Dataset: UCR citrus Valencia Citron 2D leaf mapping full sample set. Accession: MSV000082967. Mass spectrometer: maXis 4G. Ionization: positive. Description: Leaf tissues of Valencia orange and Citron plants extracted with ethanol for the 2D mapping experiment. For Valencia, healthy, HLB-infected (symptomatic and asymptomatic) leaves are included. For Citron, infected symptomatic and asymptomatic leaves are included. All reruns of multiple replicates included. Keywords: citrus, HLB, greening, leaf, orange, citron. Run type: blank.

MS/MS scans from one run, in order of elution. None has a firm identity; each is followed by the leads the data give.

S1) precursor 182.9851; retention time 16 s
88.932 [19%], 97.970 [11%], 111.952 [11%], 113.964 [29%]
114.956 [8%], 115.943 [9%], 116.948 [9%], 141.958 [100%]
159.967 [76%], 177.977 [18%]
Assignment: Reads as inorganic or metal-containing ion. Estimated probability 0.80.

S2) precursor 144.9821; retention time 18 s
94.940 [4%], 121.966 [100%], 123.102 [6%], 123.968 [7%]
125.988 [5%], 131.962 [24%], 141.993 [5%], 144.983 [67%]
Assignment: Reads as inorganic or metal-containing ion. Estimated probability 0.80.

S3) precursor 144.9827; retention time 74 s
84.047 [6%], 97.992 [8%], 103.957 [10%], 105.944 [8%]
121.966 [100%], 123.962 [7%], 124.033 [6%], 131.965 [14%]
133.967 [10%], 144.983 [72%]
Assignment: Reads as inorganic or metal-containing ion. Estimated probability 0.80.

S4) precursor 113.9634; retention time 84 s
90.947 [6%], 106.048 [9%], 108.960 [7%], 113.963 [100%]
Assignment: Reads as inorganic or metal-containing ion. A better scan would help confirm this. Estimated probability 0.74.

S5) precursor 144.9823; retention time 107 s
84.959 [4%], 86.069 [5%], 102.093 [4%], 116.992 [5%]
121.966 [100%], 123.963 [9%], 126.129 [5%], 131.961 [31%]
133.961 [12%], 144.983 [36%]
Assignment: Reads as inorganic or metal-containing ion. Estimated probability 0.80.

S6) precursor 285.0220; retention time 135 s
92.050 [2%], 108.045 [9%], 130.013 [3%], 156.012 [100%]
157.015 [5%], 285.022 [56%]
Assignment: [M+H]+ of C10H9ClN4O2S, probably Sulfachloropyridazine, Nc1ccc(S(=O)(=O)Nc2ccc(Cl)nn2)cc1. Likely class: Benzene and substituted derivatives. Estimated probability 0.90.
Chance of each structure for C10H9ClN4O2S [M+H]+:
  0.90 Sulfachloropyridazine, Nc1ccc(S(=O)(=O)Nc2ccc(Cl)nn2)cc1
  0.04 Sulfaclozine, Nc1ccc(S(=O)(=O)Nc2cncc(Cl)n2)cc1
  0.06 something else

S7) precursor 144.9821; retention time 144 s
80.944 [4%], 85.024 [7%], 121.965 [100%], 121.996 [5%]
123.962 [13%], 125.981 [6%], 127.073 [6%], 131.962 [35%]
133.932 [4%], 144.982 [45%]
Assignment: Reads as inorganic or metal-containing ion. Estimated probability 0.80.

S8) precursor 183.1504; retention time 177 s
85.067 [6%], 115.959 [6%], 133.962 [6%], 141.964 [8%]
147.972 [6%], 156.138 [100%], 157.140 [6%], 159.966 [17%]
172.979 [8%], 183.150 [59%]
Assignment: Ion C10H19N2O+, likely [M+H]+ of C10H18N2O; structure open. A better scan would help confirm this. Estimated probability 0.92.

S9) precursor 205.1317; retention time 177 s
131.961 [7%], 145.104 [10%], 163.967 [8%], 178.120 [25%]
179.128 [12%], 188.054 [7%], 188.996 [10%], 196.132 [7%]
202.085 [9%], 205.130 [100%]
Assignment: Ion formula C10H18N2NaO+; adduct and structure open. A better scan would help confirm this.

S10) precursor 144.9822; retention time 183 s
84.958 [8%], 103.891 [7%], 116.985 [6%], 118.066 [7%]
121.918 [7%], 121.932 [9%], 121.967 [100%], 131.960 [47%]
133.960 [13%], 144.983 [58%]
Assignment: Reads as inorganic or metal-containing ion. Estimated probability 0.80.

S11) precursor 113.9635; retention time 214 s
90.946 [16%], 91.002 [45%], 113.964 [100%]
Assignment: Reads as inorganic or metal-containing ion. A better scan would help confirm this. Estimated probability 0.76.

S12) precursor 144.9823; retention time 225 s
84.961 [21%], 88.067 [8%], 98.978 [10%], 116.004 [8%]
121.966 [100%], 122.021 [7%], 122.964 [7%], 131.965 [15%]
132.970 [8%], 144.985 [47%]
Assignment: Best ion formula, uncertain: C2H7ClO3P+. A better scan would help confirm this. Some main peaks are unassigned, so the spectrum may be mixed.

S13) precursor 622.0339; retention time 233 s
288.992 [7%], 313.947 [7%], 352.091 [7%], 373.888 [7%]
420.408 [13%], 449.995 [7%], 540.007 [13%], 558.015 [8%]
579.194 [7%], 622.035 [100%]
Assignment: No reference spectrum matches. No confident formula. Losses from the precursor: CH2O2 + H2O to 558.015.

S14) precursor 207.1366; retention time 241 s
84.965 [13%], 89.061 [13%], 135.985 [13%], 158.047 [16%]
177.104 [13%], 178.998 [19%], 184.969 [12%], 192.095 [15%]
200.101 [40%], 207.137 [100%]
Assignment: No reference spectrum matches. No confident formula.

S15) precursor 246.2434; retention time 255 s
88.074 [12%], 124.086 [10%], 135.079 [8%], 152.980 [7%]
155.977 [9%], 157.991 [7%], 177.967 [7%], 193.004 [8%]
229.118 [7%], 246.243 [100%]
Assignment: Ion formula C14H32NO2+; adduct and structure open. A better scan would help confirm this.
